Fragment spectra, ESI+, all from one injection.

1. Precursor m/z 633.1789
633.183 (100, C28H34NaO15+ precursor), 303.091 (16, C9H19O11+), 476.119 (16), 631.153 (12), 377.060 (11, C10H17O15+), 331.101 (10, C12H20NaO9+), 630.183 (10), 341.036 (9), 630.667 (9), 85.028 (8, C4H5O2+), 129.055 (7, C6H9O3+), 359.045 (7), 483.120 (7), 177.057 (6), 233.019 (5), 153.019 (5, C7H5O4+), 301.070 (4), 221.137 (4)
Identity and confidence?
Ion formula probably C28H34NaO15+. Confidence 0.86. Eluted at 2.7 min.
Ranked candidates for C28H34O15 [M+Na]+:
  Hesperidin, COc1ccc(C2CC(=O)c3c(O)cc(OC4OC(COC5OC(C)C(O)C(O)C5O)C(O)C(O)C4O)cc3O2)cc1O: 0.07
  COc1ccc(C2CC(=O)c3c(O)cc(OC4OCC(O)(COC5OC(C)C(O)C(O)C5O)C(O)C4O)cc3O2)cc1O: 0.05
  Clematin, COc1cc(C2CC(=O)c3c(O)cc(OC4OC(COC5OC(C)C(O)C(O)C5O)C(O)C(O)C4O)cc3O2)ccc1O: 0.05
  COc1ccc(C2CC(=O)c3c(O)cc(OC4OC(CO)C(OC5OC(C)C(O)C(O)C5O)C(O)C4O)cc3O2)cc1O: 0.03
  other: 0.80

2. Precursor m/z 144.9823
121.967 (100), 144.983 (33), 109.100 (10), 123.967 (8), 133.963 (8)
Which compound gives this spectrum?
Ion formula probably C2H7ClO3P+. Much of the strong signal is not assigned to this ion. Eluted at 2.7 min.

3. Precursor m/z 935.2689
303.085 (100), 301.072 (73, C16H13O6+), 667.151 (66, C29H31O18+), 630.167 (47, C23H34O20+•), 668.172 (32, C22H36O23+•), 377.058 (32, C10H17O15+), 609.184 (31, C28H33O15+), 304.089 (27), 359.044 (24), 395.070 (23), 251.025 (23, C4H11O12+), 649.141 (22, C29H29O17+), 665.138 (22, C29H29O18+), 449.140 (22, C29H21O5+), 669.160 (22, C18H37O26+), 769.220 (18, C34H41O20+), 612.198 (16), 161.012 (15)
Best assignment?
Ion formula probably C39H51O26+. Confidence 0.81. Eluted at 2.7 min.

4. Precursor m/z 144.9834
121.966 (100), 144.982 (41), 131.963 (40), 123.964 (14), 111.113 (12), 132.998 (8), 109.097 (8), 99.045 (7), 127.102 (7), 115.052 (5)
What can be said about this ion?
Likely inorganic or metal-containing ion. Confidence 0.80. Eluted at 2.7 min.

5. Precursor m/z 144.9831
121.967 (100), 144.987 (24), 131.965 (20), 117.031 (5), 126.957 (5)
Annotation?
Likely inorganic or metal-containing ion. Confidence 0.80. Eluted at 2.8 min.

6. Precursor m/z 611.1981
301.072 (100, C16H13O6+), 463.126 (56, C22H23O11+), 303.087 (45, C16H15O6+), 609.183 (23), 286.049 (19, C15H10O6+•), 302.075 (17), 464.128 (13), 465.140 (10, C22H25O11+), 258.054 (9), 304.093 (6), 85.029 (6, C4H5O2+), 449.145 (5, C22H25O10+), 129.055 (5, C6H9O3+), 147.066 (5, C6H11O4+), 153.018 (5, C7H5O4+)
Which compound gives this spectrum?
[M+H]+ of C28H34O15; probably Hesperidin, COc1ccc(C2CC(=O)c3c(O)cc(OC4OC(COC5OC(C)C(O)C(O)C5O)C(O)C(O)C4O)cc3O2)cc1O or a near isomer. Likely class: Flavonoids. Confidence 0.82. Eluted at 2.8 min.
Ranked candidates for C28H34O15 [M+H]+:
  Hesperidin, COc1ccc(C2CC(=O)c3c(O)cc(OC4OC(COC5OC(C)C(O)C(O)C5O)C(O)C(O)C4O)cc3O2)cc1O: 0.35
  Neohesperidin, COc1ccc(C2CC(=O)c3c(O)cc(OC4OC(CO)C(O)C(O)C4OC4OC(C)C(O)C(O)C4O)cc3O2)cc1O: 0.04
  Clematin, COc1cc(C2CC(=O)c3c(O)cc(OC4OC(COC5OC(C)C(O)C(O)C5O)C(O)C(O)C4O)cc3O2)ccc1O: 0.04
  COc1ccc(C=CC(=O)c2c(O)cc(OC3OC(CO)C(O)C(O)C3OC3OC(C)C(O)C(O)C3O)cc2O)cc1O: 0.04
  other: 0.53

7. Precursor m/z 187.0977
127.075 (100, C7H11O2+), 141.094 (60), 187.098 (60, C9H15O4+ precursor), 155.073 (41), 81.070 (38, C6H9+), 169.085 (24), 128.084 (14), 109.068 (12), 173.083 (11), 174.066 (10), 157.090 (8), 156.070 (8), 84.088 (8), 113.098 (8), 170.094 (8), 168.113 (7), 181.954 (7), 110.067 (4)
Identity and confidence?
Likely formula C9H14O4 ([M+H]+, ion C9H15O4+). This scan alone may not settle the call. Confidence 0.79. Eluted at 2.8 min.

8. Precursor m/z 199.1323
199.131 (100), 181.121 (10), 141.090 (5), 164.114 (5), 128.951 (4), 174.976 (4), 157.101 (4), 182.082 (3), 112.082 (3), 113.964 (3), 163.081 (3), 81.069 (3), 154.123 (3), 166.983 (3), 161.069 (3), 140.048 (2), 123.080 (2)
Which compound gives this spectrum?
Mass differences fit H2O to 181.121. Eluted at 2.8 min.

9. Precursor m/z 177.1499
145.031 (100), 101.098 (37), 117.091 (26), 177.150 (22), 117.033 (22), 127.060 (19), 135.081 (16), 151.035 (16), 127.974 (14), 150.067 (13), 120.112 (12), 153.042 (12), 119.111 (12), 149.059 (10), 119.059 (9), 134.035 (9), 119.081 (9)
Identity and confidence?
Unknown. Eluted at 2.8 min.

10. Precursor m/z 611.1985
301.072 (100, C16H13O6+), 303.087 (62, C16H15O6+), 463.125 (34, C22H23O11+), 286.048 (26, C15H10O6+•), 609.185 (20), 153.018 (20, C7H5O4+), 302.078 (13), 258.054 (12, C14H10O5+•), 304.092 (11), 464.132 (11, C22H24O11+•), 177.056 (11, C10H9O3+), 465.143 (10, C22H25O11+), 129.054 (10, C6H9O3+), 219.104 (9, C13H15O3+), 281.067 (6, C13H13O7+), 449.149 (6), 85.028 (6, C4H5O2+), 287.052 (6)
Identity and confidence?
[M+H]+ of C28H34O15; probably Hesperidin, COc1ccc(C2CC(=O)c3c(O)cc(OC4OC(COC5OC(C)C(O)C(O)C5O)C(O)C(O)C4O)cc3O2)cc1O or a near isomer. Likely class: Flavonoids. Confidence 0.82. Eluted at 2.8 min.
Ranked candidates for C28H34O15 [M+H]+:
  Hesperidin, COc1ccc(C2CC(=O)c3c(O)cc(OC4OC(COC5OC(C)C(O)C(O)C5O)C(O)C(O)C4O)cc3O2)cc1O: 0.35
  Neohesperidin, COc1ccc(C2CC(=O)c3c(O)cc(OC4OC(CO)C(O)C(O)C4OC4OC(C)C(O)C(O)C4O)cc3O2)cc1O: 0.04
  Clematin, COc1cc(C2CC(=O)c3c(O)cc(OC4OC(COC5OC(C)C(O)C(O)C5O)C(O)C(O)C4O)cc3O2)ccc1O: 0.04
  COc1ccc(C=CC(=O)c2c(O)cc(OC3OC(CO)C(O)C(O)C3OC3OC(C)C(O)C(O)C3O)cc2O)cc1O: 0.04
  other: 0.53

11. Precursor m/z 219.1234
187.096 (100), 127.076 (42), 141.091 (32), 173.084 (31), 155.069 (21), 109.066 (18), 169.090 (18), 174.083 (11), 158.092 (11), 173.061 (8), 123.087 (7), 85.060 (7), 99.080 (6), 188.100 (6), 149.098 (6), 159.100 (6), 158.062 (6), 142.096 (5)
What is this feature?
Composition C10H19O5+; not identified further. This scan alone may not settle the call. Eluted at 2.9 min.

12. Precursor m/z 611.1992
301.071 (100, C16H13O6+), 303.086 (64, C16H15O6+), 286.050 (17, C15H10O6+•), 177.057 (17), 609.185 (14), 463.126 (14, C22H23O11+), 219.103 (13, C13H15O3+), 153.018 (9, C7H5O4+), 449.148 (8, C22H25O10+), 304.089 (8), 302.075 (8), 147.065 (7, C6H11O4+), 129.055 (6, C6H9O3+), 195.029 (6, C9H7O5+), 258.047 (6), 345.104 (5, C11H21O12+), 281.065 (5, C13H13O7+), 465.141 (5, C22H25O11+)
Which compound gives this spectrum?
[M+H]+ of C28H34O15; probably Hesperidin, COc1ccc(C2CC(=O)c3c(O)cc(OC4OC(COC5OC(C)C(O)C(O)C5O)C(O)C(O)C4O)cc3O2)cc1O or a near isomer. Likely class: Flavonoids. Confidence 0.80. Eluted at 2.9 min.
Ranked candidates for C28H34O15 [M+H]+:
  Hesperidin, COc1ccc(C2CC(=O)c3c(O)cc(OC4OC(COC5OC(C)C(O)C(O)C5O)C(O)C(O)C4O)cc3O2)cc1O: 0.34
  Neohesperidin, COc1ccc(C2CC(=O)c3c(O)cc(OC4OC(CO)C(O)C(O)C4OC4OC(C)C(O)C(O)C4O)cc3O2)cc1O: 0.04
  Clematin, COc1cc(C2CC(=O)c3c(O)cc(OC4OC(COC5OC(C)C(O)C(O)C5O)C(O)C(O)C4O)cc3O2)ccc1O: 0.04
  COc1ccc(C=CC(=O)c2c(O)cc(OC3OC(CO)C(O)C(O)C3OC3OC(C)C(O)C(O)C3O)cc2O)cc1O: 0.04
  other: 0.54

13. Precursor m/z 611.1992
303.086 (100, C16H15O6+), 301.072 (62, C16H13O6+), 219.101 (36), 286.049 (29, C15H10O6+•), 153.017 (22), 258.053 (16, C14H10O5+•), 304.094 (16, C16H16O6+•), 463.123 (11, C22H23O11+), 220.101 (10), 129.054 (9, C6H9O3+), 302.079 (9), 281.064 (8), 287.055 (8), 464.143 (7), 221.118 (6, C13H17O3+), 263.053 (6), 85.030 (6), 148.068 (6)
What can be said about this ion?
[M+H]+ of C28H34O15; probably Neohesperidin, COc1ccc(C2CC(=O)c3c(O)cc(OC4OC(CO)C(O)C(O)C4OC4OC(C)C(O)C(O)C4O)cc3O2)cc1O or a near isomer. Confidence 0.87. Eluted at 2.9 min.
Ranked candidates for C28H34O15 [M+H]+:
  Hesperidin, COc1ccc(C2CC(=O)c3c(O)cc(OC4OC(COC5OC(C)C(O)C(O)C5O)C(O)C(O)C4O)cc3O2)cc1O: 0.17
  Neohesperidin, COc1ccc(C2CC(=O)c3c(O)cc(OC4OC(CO)C(O)C(O)C4OC4OC(C)C(O)C(O)C4O)cc3O2)cc1O: 0.07
  Clematin, COc1cc(C2CC(=O)c3c(O)cc(OC4OC(COC5OC(C)C(O)C(O)C5O)C(O)C(O)C4O)cc3O2)ccc1O: 0.03
  other: 0.73

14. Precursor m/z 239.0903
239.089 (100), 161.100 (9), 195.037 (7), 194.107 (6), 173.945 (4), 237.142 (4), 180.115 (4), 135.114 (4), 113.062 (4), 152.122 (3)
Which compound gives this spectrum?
Ion formula probably C10H16NaO5+. This ion alone may not settle the call. Eluted at 2.9 min.

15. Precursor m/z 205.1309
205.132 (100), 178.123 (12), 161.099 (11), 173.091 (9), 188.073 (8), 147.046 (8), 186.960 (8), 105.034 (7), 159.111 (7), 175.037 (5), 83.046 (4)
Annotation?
Composition C10H18N2NaO+; not identified further. This scan alone may not settle the call. Eluted at 3.0 min.

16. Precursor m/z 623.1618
317.067 (100, C16H13O7+), 318.072 (13), 207.067 (10, C11H11O4+), 127.039 (9, C6H7O3+), 145.050 (7, C6H9O4+), 302.045 (4)
Which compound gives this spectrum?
[M+H]+ of C28H30O16; a weak lead is COc1cc(-c2oc3cc(O)cc(O)c3c(=O)c2OC2OC(COC(=O)CC(C)(O)CC(=O)O)C(O)C(O)C2O)ccc1O or something close to it. Confidence 0.57. Eluted at 3.0 min.
Ranked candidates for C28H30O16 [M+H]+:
  COc1cc(-c2oc3cc(O)cc(O)c3c(=O)c2OC2OC(COC(=O)CC(C)(O)CC(=O)O)C(O)C(O)C2O)ccc1O: 0.57
  other: 0.43

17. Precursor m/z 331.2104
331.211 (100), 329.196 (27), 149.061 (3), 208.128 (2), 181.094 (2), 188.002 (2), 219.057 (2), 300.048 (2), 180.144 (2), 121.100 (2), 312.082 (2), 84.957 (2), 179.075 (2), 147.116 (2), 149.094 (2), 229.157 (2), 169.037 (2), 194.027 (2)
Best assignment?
Composition C15H32NaO6+; not identified further. This ion alone may not settle the call. Eluted at 3.0 min.

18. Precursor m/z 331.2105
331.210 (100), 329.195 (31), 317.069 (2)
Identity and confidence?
Composition C15H32NaO6+; not identified further. This ion alone may not settle the call. Eluted at 3.0 min.

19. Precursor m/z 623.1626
317.067 (100, C16H13O7+), 207.066 (27, C11H11O4+), 318.066 (11), 302.043 (9), 127.036 (9), 369.119 (8, C17H21O9+), 175.043 (5), 285.024 (4, C11H9O9+)
What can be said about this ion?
[M+H]+ of C28H30O16; a weak lead is COc1cc(-c2oc3cc(O)cc(O)c3c(=O)c2OC2OC(COC(=O)CC(C)(O)CC(=O)O)C(O)C(O)C2O)ccc1O or something close to it. Confidence 0.53. Eluted at 3.0 min.
Ranked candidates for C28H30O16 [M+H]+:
  COc1cc(-c2oc3cc(O)cc(O)c3c(=O)c2OC2OC(COC(=O)CC(C)(O)CC(=O)O)C(O)C(O)C2O)ccc1O: 0.53
  other: 0.47

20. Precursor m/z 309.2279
117.092 (100, C6H13O2+), 175.134 (28, C9H19O3+), 118.093 (27), 99.082 (19), 307.238 (16), 251.195 (13), 97.063 (13), 149.098 (13), 233.167 (11), 114.101 (9), 225.040 (9), 95.077 (9), 146.056 (9), 205.005 (9), 121.101 (8, C9H13+), 263.062 (8), 109.069 (7), 135.066 (7, C5H11O4+)
Identity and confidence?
[M+H]+ of C15H32O6; best candidate, uncertain: PPG (5), CC(O)COC(C)COC(C)COC(C)COC(C)CO. Confidence 0.52. Eluted at 3.0 min.
Ranked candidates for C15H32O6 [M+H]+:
  PPG (5), CC(O)COC(C)COC(C)COC(C)COC(C)CO: 0.52
  other: 0.48

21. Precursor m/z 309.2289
117.092 (100, C6H13O2+), 309.227 (67, C15H33O6+ precursor), 175.133 (29, C9H19O3+), 193.143 (11), 99.080 (11, C6H11O+), 115.076 (9, C6H11O2+), 287.187 (8), 251.190 (7), 118.098 (6), 191.132 (5), 233.177 (4, C12H25O4+), 178.060 (4)
Identity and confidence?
Likely formula C15H32O6 ([M+H]+, ion C15H33O6+). This scan alone may not settle the call. Confidence 0.73. Eluted at 3.0 min.
Ranked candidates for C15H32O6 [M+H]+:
  PPG (5), CC(O)COC(C)COC(C)COC(C)COC(C)CO: 0.16
  CC(O)COC(C)COCC(C)OCC(C)OCC(C)O: 0.04
  other: 0.80

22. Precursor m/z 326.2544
309.230 (100, C15H33O6+), 117.092 (96, C6H13O2+), 175.136 (39, C12H17N+•), 289.201 (23), 115.077 (18), 310.230 (18), 232.147 (13), 320.141 (13), 131.072 (11, C6H11O3+), 223.143 (11), 271.189 (11), 309.193 (10), 97.065 (10, C6H9O+), 187.113 (10), 260.061 (10), 279.199 (10), 324.245 (9), 182.997 (9)
Annotation?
Ion formula probably C15H36NO6+. Confidence 0.58. Eluted at 3.0 min.

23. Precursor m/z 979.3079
207.066 (100, C11H11O4+), 175.042 (31), 208.069 (14), 304.085 (10), 195.027 (9), 351.114 (8, C10H23O13+), 369.125 (8), 539.154 (7, C28H27O11+), 119.050 (6, C8H7O+), 162.035 (6), 181.052 (5), 419.149 (5, C25H23O6+), 177.057 (5), 431.129 (5, C29H19O4+), 127.030 (5), 205.013 (5), 369.097 (5, C20H17O7+), 387.213 (5, C30H27+)
What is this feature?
Likely formula C45H54O24 ([M+H]+, ion C45H55O24+). Confidence 0.71. Eluted at 3.0 min.

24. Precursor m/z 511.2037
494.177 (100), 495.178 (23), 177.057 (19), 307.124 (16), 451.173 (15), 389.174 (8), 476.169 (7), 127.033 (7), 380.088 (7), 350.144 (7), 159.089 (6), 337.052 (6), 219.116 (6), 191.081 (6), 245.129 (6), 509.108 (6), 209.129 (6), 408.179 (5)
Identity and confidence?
Mass differences fit NH3 to 494.177. Formula candidates: C23H35N4O5S2+ (score 0.19, explains 92%). Eluted at 3.1 min.

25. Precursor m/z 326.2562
309.228 (100, C15H33O6+), 117.091 (75, C6H13O2+), 175.130 (38), 233.172 (24), 310.234 (21), 309.271 (16), 159.005 (15), 177.056 (14), 193.144 (14, C9H21O4+), 115.075 (13, C6H11O2+), 251.188 (13), 119.086 (12, C9H11+), 121.101 (12, C9H13+), 208.022 (12), 109.094 (12), 81.035 (12), 207.062 (12), 309.137 (12)
Identity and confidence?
Likely formula C15H32O6 ([M+NH4]+, ion C15H36NO6+). This scan alone may not settle the call. Confidence 0.70. Eluted at 3.1 min.
Ranked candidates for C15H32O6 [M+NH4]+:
  OCCCOCCCOCCCOCCCOCCCO: 0.22
  PPG (5), CC(O)COC(C)COC(C)COC(C)COC(C)CO: 0.06
  other: 0.72

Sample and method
Organism: Citrus sinensis
Mass spectrometer: maXis 4G
Material: leaf
Strain: Valencia orange
Extract: ethanol
Study: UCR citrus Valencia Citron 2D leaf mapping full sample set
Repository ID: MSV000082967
